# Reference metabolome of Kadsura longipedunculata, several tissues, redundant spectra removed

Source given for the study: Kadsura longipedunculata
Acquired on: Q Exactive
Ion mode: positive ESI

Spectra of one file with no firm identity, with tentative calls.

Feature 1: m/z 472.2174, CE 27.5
{"data": [[91.0547, 9, "C7H7+"], [119.0493, 24, "C8H7O+"], [147.0439, 100, "C9H7O2+"], [472.2226, 5, "C22H34NO10+ (precursor)"]]}
Result: Tentative composition C22H34NO10+. (p = 0.84)

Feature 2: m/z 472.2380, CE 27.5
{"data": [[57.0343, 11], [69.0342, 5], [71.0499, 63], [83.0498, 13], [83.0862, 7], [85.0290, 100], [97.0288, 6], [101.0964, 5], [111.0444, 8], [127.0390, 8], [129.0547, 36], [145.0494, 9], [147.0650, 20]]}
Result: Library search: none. Formula: undetermined. By mass alone: 147.0650 C6H11O4+, 129.0547 C6H9O3+, 127.0390 C6H7O3+, 111.0444 C6H7O2+, 97.0288 C5H5O2+, 85.0290 C4H5O2+.

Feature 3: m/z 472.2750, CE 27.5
{"data": [[55.0550, 11, "C4H7+"], [57.0706, 7, "C4H9+"], [69.0341, 19, "C4H5O+"], [69.0706, 63, "C5H9+"], [70.0658, 8], [79.0547, 5, "C6H7+"], [83.0861, 25, "C6H11+"], [85.0290, 21, "C4H5O2+"], [87.0446, 10, "C4H7O2+"], [97.0288, 17, "C5H5O2+"], [115.0391, 20, "C5H7O3+"], [133.0498, 17, "C5H9O4+"], [137.0598, 9, "C8H9O2+"], [143.1426, 13, "C9H19O+"], [147.0440, 11, "C9H7O2+"], [161.1535, 100, "C9H21O2+"], [163.0387, 6, "C9H7O3+"], [278.1137, 7]]}
Result: Ion C20H42NO11+, likely [M+NH4]+ of C20H38O11; structure open. (p = 0.75)

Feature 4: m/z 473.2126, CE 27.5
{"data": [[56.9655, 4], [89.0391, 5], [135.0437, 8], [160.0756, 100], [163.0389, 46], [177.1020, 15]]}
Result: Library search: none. Formula candidates: C21H33N2O10+, score 0.48. By mass alone: 89.0391 C7H5+.

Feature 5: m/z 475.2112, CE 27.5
{"data": [[91.0546, 18, "C7H7+"], [117.0701, 7, "C9H9+"], [119.0857, 11, "C9H11+"], [121.0649, 8, "C8H9O+"], [129.0698, 7, "C10H9+"], [132.0569, 9], [137.0596, 17, "C8H9O2+"], [147.0439, 13, "C9H7O2+"], [147.0802, 16, "C10H11O+"], [151.0752, 25, "C9H11O2+"], [163.0752, 14, "C10H11O2+"], [165.0910, 18, "C10H13O2+"], [169.0647, 7, "C12H9O+"], [175.0752, 100, "C11H11O2+"], [177.0909, 29, "C11H13O2+"], [189.0908, 8, "C12H13O2+"], [201.0910, 9, "C13H13O2+"], [287.1272, 10, "C17H19O4+"]]}
Result: Tentative composition C29H31O6+. (p = 0.63)

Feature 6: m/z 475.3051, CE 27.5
{"data": [[55.0551, 25, "C4H7+"], [67.0550, 99, "C5H7+"], [69.0706, 27, "C5H9+"], [79.0548, 100, "C6H7+"], [81.0705, 100, "C6H9+"], [91.0547, 71, "C7H7+"], [93.0703, 95, "C7H9+"], [95.0496, 28, "C6H7O+"], [95.0860, 38, "C7H11+"], [105.0702, 41, "C8H9+"], [107.0858, 38, "C8H11+"], [119.0857, 25, "C9H11+"], [129.0699, 18, "C10H9+"], [147.1168, 33, "C11H15+"], [149.1325, 28, "C11H17+"], [171.1167, 29, "C13H15+"], [207.1378, 31, "C13H19O2+"], [475.3061, 73, "C28H43O6+ (precursor)"]]}
Result: Tentative composition C28H43O6+. (p = 0.59)

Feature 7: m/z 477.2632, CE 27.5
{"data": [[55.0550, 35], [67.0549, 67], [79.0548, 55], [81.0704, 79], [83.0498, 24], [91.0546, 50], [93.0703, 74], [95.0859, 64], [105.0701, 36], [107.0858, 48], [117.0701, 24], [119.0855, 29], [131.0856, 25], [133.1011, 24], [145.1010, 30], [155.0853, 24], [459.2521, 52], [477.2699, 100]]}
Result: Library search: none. Formula: undetermined. Mass differences fit H2O to 459.2521. By mass alone: 155.0853 C12H11+, 145.1010 C11H13+, 133.1011 C10H13+, 131.0856 C10H11+, 119.0855 C9H11+, 117.0701 C9H9+, 107.0858 C8H11+, 105.0701 C8H9+, 95.0859 C7H11+, 93.0703 C7H9+, 91.0546 C7H7+, 81.0704 C6H9+, 79.0548 C6H7+.

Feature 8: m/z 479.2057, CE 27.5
{"data": [[91.0547, 23, "C7H7+"], [119.0492, 14, "C8H7O+"], [122.0363, 8], [133.0284, 9, "C8H5O2+"], [137.0596, 100, "C8H9O2+"], [151.0752, 73, "C9H11O2+"], [161.0596, 31, "C10H9O2+"], [163.0753, 8, "C10H11O2+"], [175.0755, 10, "C11H11O2+"], [177.0907, 10, "C11H13O2+"], [189.0907, 16, "C12H13O2+"], [195.1013, 38, "C11H15O3+"], [237.0905, 9, "C16H13O2+"], [265.0858, 18, "C17H13O3+"], [283.0959, 9, "C17H15O4+"], [285.1119, 14, "C17H17O4+"], [297.1118, 26, "C18H17O4+"], [311.1279, 14, "C19H19O4+"]]}
Result: Tentative composition C28H31O7+. (p = 0.81)

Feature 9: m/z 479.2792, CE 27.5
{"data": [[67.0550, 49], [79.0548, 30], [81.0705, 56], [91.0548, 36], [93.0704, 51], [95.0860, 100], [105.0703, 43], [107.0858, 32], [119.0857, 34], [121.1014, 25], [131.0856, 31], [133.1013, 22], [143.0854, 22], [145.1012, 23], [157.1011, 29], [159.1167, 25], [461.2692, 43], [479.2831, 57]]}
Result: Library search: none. Formula: undetermined. Mass differences fit H2O to 461.2692. By mass alone: 159.1167 C12H15+, 157.1011 C12H13+, 145.1012 C11H13+, 143.0854 C11H11+, 133.1013 C10H13+, 131.0856 C10H11+, 121.1014 C9H13+, 119.0857 C9H11+, 107.0858 C8H11+, 105.0703 C8H9+, 95.0860 C7H11+, 93.0704 C7H9+, 91.0548 C7H7+, 79.0548 C6H7+.

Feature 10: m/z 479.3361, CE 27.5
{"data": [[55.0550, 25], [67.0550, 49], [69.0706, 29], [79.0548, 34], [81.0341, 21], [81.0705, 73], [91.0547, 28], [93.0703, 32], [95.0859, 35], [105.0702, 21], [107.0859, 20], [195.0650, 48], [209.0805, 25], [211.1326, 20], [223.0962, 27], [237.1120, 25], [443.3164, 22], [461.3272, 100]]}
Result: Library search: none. Formula: undetermined. Mass differences fit H2O to 461.3272, 2 H2O to 443.3164. By mass alone: 107.0859 C8H11+, 105.0702 C8H9+, 95.0859 C7H11+, 93.0703 C7H9+, 91.0547 C7H7+, 81.0705 C6H9+, 81.0341 C5H5O+, 79.0548 C6H7+.

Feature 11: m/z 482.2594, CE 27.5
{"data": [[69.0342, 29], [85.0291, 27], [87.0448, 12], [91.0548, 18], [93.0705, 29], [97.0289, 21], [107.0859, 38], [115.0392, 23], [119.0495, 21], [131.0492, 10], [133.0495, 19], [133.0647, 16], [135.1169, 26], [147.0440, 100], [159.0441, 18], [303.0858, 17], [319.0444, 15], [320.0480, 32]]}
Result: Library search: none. Formula: undetermined. By mass alone: 135.1169 C10H15+, 133.0495 C5H9O4+, 115.0392 C5H7O3+, 107.0859 C8H11+, 97.0289 C5H5O2+, 93.0705 C7H9+, 91.0548 C7H7+.

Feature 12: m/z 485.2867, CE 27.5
{"data": [[55.0549, 8, "C4H7+"], [57.0343, 8, "C3H5O+"], [57.0706, 23, "C4H9+"], [67.0548, 11, "C5H7+"], [69.0705, 8, "C5H9+"], [71.0861, 18, "C5H11+"], [81.0703, 14, "C6H9+"], [91.0548, 11, "C7H7+"], [93.0705, 10, "C7H9+"], [95.0859, 26, "C7H11+"], [105.0698, 9, "C8H9+"], [107.0856, 15, "C8H11+"], [121.1013, 10, "C9H13+"], [133.1014, 15, "C10H13+"], [145.1009, 8, "C11H13+"], [313.2730, 100, "C19H37O3+"], [321.2768, 7], [456.4182, 8]]}
Result: Probably LPG 16:0, C22H45O9P, as [M+H]+. (p = 0.71)

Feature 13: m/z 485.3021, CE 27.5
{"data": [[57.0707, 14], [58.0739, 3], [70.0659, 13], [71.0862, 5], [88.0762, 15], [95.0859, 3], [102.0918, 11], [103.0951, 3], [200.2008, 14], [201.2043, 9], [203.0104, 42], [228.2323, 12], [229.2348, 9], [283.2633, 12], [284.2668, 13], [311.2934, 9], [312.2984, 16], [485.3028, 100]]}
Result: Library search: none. Formula: undetermined. By mass alone: 102.0918 C5H12NO+, 95.0859 C7H11+, 88.0762 C4H10NO+.

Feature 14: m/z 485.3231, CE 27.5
{"data": [[187.0364, 50, "C9H8NaO3+"], [321.2759, 75, "C19H38NaO2+"], [485.3230, 100, "C28H46NaO5+ (precursor)"]]}
Result: Tentative composition C28H46NaO5+. (p = 0.63)

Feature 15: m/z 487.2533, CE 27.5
{"data": [[55.0550, 74, "C4H7+"], [67.0549, 66, "C5H7+"], [69.0706, 100, "C5H9+"], [79.0548, 51, "C6H7+"], [81.0340, 51, "C5H5O+"], [81.0705, 89, "C6H9+"], [85.0289, 92, "C4H5O2+"], [93.0704, 68, "C7H9+"], [95.0860, 92, "C7H11+"], [105.0701, 57, "C8H9+"], [107.0859, 94, "C8H11+"], [109.1011, 80, "C8H13+"], [119.0856, 53, "C9H11+"], [121.1014, 66, "C9H13+"], [133.1012, 61, "C10H13+"], [135.1167, 62, "C10H15+"], [149.1324, 54, "C11H17+"], [221.1898, 100, "C15H25O+"]]}
Result: Tentative composition C24H39O10+. (p = 0.81)
